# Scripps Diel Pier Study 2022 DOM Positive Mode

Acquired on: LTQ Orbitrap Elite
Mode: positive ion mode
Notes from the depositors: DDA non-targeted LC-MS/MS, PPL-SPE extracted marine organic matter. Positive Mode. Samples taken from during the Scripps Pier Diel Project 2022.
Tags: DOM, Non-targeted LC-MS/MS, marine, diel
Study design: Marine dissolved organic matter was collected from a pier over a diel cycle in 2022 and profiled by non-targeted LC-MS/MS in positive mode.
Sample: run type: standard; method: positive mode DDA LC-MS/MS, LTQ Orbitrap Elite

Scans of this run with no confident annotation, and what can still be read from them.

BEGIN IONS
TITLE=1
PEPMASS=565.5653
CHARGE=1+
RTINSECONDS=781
281.294 26 C18H37N2+
282.277 100 C18H36NO+
283.282 42
299.305 35 C18H39N2O+
300.308 14
309.326 25 C20H41N2+
310.308 94 C20H40NO+
311.313 47
327.336 32 C20H43N2O+
328.339 14
END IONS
[M+H]+ of C36H72N2O2; probably N-[2-(hexadecanoylamino)ethyl]octadecanamide, CCCCCCCCCCCCCCCCCC(=O)NCCNC(=O)CCCCCCCCCCCCCCC or a near isomer. Class: Fatty Acyls.
Chance of each structure for C36H72N2O2 [M+H]+: N-[2-(hexadecanoylamino)ethyl]octadecanamide, CCCCCCCCCCCCCCCCCC(=O)NCCNC(=O)CCCCCCCCCCCCCCC (0.73) | none of these (0.27)

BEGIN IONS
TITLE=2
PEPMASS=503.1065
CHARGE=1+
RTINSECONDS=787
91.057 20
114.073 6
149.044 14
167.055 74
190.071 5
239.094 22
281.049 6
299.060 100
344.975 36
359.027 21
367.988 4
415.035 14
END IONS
Reads as siloxane background ion.

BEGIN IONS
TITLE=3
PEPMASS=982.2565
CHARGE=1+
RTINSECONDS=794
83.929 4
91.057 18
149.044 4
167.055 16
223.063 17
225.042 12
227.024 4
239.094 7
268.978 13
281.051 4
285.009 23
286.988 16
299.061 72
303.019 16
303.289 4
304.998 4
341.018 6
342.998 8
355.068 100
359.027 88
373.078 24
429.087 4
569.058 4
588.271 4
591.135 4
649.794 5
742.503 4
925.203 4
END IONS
Reads as siloxane background ion.

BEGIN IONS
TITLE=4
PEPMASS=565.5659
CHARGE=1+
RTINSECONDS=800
281.294 24 C18H37N2+
282.278 100 C18H36NO+
299.304 35 C18H39N2O+
309.325 22 C20H41N2+
310.309 97 C20H40NO+
327.335 31 C20H43N2O+
END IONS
[M+H]+ of C36H72N2O2; probably N-[2-(hexadecanoylamino)ethyl]octadecanamide, CCCCCCCCCCCCCCCCCC(=O)NCCNC(=O)CCCCCCCCCCCCCCC or a near isomer. Class: Fatty Acyls.
Chance of each structure for C36H72N2O2 [M+H]+: N-[2-(hexadecanoylamino)ethyl]octadecanamide, CCCCCCCCCCCCCCCCCC(=O)NCCNC(=O)CCCCCCCCCCCCCCC (0.73) | none of these (0.27)

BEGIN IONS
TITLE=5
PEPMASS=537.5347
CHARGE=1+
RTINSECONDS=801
281.294 25 C18H37N2+
282.278 100 C18H36NO+
299.304 34 C18H39N2O+
END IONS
[M+H]+ of C34H68N2O2; probably N-[2-(hexadecanoylamino)ethyl]hexadecanamide, CCCCCCCCCCCCCCCC(=O)NCCNC(=O)CCCCCCCCCCCCCCC or a near isomer. Class: Fatty Acyls.
Chance of each structure for C34H68N2O2 [M+H]+: N-[2-(hexadecanoylamino)ethyl]hexadecanamide, CCCCCCCCCCCCCCCC(=O)NCCNC(=O)CCCCCCCCCCCCCCC (0.73) | 2-hexyl-N-[2-(2-hexyldecanoylamino)ethyl]decanamide, CCCCCCCCC(CCCCCC)C(=O)NCCNC(=O)C(CCCCCC)CCCCCCCC (0.04) | none of these (0.23)

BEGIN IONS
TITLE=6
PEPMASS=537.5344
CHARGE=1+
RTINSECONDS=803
281.294 25 C18H37N2+
282.278 100 C18H36NO+
299.305 34 C18H39N2O+
END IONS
[M+H]+ of C34H68N2O2; probably N-[2-(hexadecanoylamino)ethyl]hexadecanamide, CCCCCCCCCCCCCCCC(=O)NCCNC(=O)CCCCCCCCCCCCCCC or a near isomer. Class: Fatty Acyls.
Chance of each structure for C34H68N2O2 [M+H]+: N-[2-(hexadecanoylamino)ethyl]hexadecanamide, CCCCCCCCCCCCCCCC(=O)NCCNC(=O)CCCCCCCCCCCCCCC (0.73) | 2-hexyl-N-[2-(2-hexyldecanoylamino)ethyl]decanamide, CCCCCCCCC(CCCCCC)C(=O)NCCNC(=O)C(CCCCCC)CCCCCCCC (0.04) | none of these (0.23)

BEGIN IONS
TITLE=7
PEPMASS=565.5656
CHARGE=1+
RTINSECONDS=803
281.294 26 C18H37N2+
282.278 100 C18H36NO+
299.305 37 C18H39N2O+
309.325 24 C20H41N2+
310.309 100 C20H40NO+
327.336 31 C20H43N2O+
END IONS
[M+H]+ of C36H72N2O2; probably N-[2-(hexadecanoylamino)ethyl]octadecanamide, CCCCCCCCCCCCCCCCCC(=O)NCCNC(=O)CCCCCCCCCCCCCCC or a near isomer.
Chance of each structure for C36H72N2O2 [M+H]+: N-[2-(hexadecanoylamino)ethyl]octadecanamide, CCCCCCCCCCCCCCCCCC(=O)NCCNC(=O)CCCCCCCCCCCCCCC (0.73) | none of these (0.27)

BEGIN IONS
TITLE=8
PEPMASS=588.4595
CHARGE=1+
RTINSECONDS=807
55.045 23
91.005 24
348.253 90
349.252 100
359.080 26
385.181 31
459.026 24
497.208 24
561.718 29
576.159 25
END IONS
Best ion formula, uncertain: C34H63NNaO5+. Some main peaks are unassigned, so the spectrum may be mixed.

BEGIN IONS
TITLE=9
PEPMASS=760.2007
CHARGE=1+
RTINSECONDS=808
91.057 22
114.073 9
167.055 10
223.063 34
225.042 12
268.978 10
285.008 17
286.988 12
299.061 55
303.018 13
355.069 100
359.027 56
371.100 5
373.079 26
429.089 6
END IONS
Reads as siloxane background ion.

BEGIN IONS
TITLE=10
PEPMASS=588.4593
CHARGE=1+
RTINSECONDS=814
348.249 23 C19H35NNaO3+
349.252 2
362.269 1
588.458 100 C34H63NNaO5+ (precursor)
END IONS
C34H63NNaO5+; most likely C34H63NO5 as [M+Na]+. No structure assigned. Class: Carboxylic acids and derivatives.
Chance of each structure for C34H63NO5 [M+Na]+: CC(C)CCCCCCCC=CCCC(=O)OC(CCCCCCCCCCCC(C)C)CC(=O)NCC(=O)O (0.30) | CCCCCC=CCCCCCCCC(=O)OC(CCCCCCCC)CCCCCCCC(=O)NCC(=O)O (0.14) | 2-[9-[(Z)-tetradec-9-enoyl]oxyoctadecanoylamino]acetic acid, CCCCC=CCCCCCCCC(=O)OC(CCCCCCCCC)CCCCCCCC(=O)NCC(=O)O (0.03) | none of these (0.53)

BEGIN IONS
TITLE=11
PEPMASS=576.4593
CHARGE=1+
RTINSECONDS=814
64.051 5
334.234 15 C18H33NNaO3+
335.239 1
348.250 1 C19H35NNaO3+
576.458 100 C33H63NNaO5+ (precursor)
END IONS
Best ion formula, uncertain: C33H63NNaO5+.
Chance of each structure for C33H63NO5 [M+Na]+: Topostin B-553, CCCCCCCCCCCCCC(CC(=O)NCC(=O)O)OC(=O)CCCCCCCCCCCC(C)C (0.42) | none of these (0.58)

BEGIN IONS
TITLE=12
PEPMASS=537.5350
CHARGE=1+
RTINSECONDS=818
281.294 21 C18H37N2+
282.278 100 C18H36NO+
299.305 25 C18H39N2O+
END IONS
[M+H]+ of C34H68N2O2; probably N-[2-(hexadecanoylamino)ethyl]hexadecanamide, CCCCCCCCCCCCCCCC(=O)NCCNC(=O)CCCCCCCCCCCCCCC or a near isomer. Class: Fatty Acyls.
Chance of each structure for C34H68N2O2 [M+H]+: N-[2-(hexadecanoylamino)ethyl]hexadecanamide, CCCCCCCCCCCCCCCC(=O)NCCNC(=O)CCCCCCCCCCCCCCC (0.73) | 2-hexyl-N-[2-(2-hexyldecanoylamino)ethyl]decanamide, CCCCCCCCC(CCCCCC)C(=O)NCCNC(=O)C(CCCCCC)CCCCCCCC (0.04) | none of these (0.23)

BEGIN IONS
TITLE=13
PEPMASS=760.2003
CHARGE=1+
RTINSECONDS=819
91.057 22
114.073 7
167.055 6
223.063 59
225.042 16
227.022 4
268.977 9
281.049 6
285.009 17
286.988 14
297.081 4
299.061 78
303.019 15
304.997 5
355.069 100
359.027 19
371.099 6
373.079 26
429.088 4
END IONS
Reads as siloxane background ion.

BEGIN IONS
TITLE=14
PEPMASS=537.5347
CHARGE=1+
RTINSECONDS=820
281.294 27 C18H37N2+
282.278 100 C18H36NO+
299.304 33 C18H39N2O+
END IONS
[M+H]+ of C34H68N2O2; probably N-[2-(hexadecanoylamino)ethyl]hexadecanamide, CCCCCCCCCCCCCCCC(=O)NCCNC(=O)CCCCCCCCCCCCCCC or a near isomer.
Chance of each structure for C34H68N2O2 [M+H]+: N-[2-(hexadecanoylamino)ethyl]hexadecanamide, CCCCCCCCCCCCCCCC(=O)NCCNC(=O)CCCCCCCCCCCCCCC (0.73) | 2-hexyl-N-[2-(2-hexyldecanoylamino)ethyl]decanamide, CCCCCCCCC(CCCCCC)C(=O)NCCNC(=O)C(CCCCCC)CCCCCCCC (0.04) | none of these (0.23)

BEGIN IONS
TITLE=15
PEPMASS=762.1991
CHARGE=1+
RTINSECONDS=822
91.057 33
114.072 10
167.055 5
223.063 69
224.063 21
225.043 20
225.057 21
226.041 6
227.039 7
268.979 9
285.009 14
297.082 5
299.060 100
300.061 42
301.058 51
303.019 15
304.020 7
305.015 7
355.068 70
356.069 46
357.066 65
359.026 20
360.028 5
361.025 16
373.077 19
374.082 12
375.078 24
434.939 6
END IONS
Reads as siloxane background ion.

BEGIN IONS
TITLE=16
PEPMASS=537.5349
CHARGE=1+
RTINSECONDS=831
281.294 22 C18H37N2+
282.278 100 C18H36NO+
299.305 23 C18H39N2O+
END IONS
[M+H]+ of C34H68N2O2; probably N-[2-(hexadecanoylamino)ethyl]hexadecanamide, CCCCCCCCCCCCCCCC(=O)NCCNC(=O)CCCCCCCCCCCCCCC or a near isomer. Class: Fatty Acyls.
Chance of each structure for C34H68N2O2 [M+H]+: N-[2-(hexadecanoylamino)ethyl]hexadecanamide, CCCCCCCCCCCCCCCC(=O)NCCNC(=O)CCCCCCCCCCCCCCC (0.73) | 2-hexyl-N-[2-(2-hexyldecanoylamino)ethyl]decanamide, CCCCCCCCC(CCCCCC)C(=O)NCCNC(=O)C(CCCCCC)CCCCCCCC (0.04) | none of these (0.23)

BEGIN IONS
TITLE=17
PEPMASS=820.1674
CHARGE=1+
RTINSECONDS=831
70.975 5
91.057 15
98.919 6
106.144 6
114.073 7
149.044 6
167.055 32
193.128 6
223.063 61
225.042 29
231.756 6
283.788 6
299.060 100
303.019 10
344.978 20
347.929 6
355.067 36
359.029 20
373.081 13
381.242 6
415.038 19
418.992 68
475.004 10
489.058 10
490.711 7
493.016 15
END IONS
Reads as siloxane background ion.

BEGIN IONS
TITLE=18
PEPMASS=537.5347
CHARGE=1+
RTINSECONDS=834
281.294 21 C18H37N2+
282.278 100 C18H36NO+
299.304 22 C18H39N2O+
END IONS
[M+H]+ of C34H68N2O2; probably N-[2-(hexadecanoylamino)ethyl]hexadecanamide, CCCCCCCCCCCCCCCC(=O)NCCNC(=O)CCCCCCCCCCCCCCC or a near isomer. Class: Fatty Acyls.
Chance of each structure for C34H68N2O2 [M+H]+: N-[2-(hexadecanoylamino)ethyl]hexadecanamide, CCCCCCCCCCCCCCCC(=O)NCCNC(=O)CCCCCCCCCCCCCCC (0.73) | 2-hexyl-N-[2-(2-hexyldecanoylamino)ethyl]decanamide, CCCCCCCCC(CCCCCC)C(=O)NCCNC(=O)C(CCCCCC)CCCCCCCC (0.04) | none of these (0.23)

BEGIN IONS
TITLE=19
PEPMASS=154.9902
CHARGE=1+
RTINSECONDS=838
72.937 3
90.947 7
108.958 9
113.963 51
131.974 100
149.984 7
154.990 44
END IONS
Reads as inorganic or metal-containing ion.
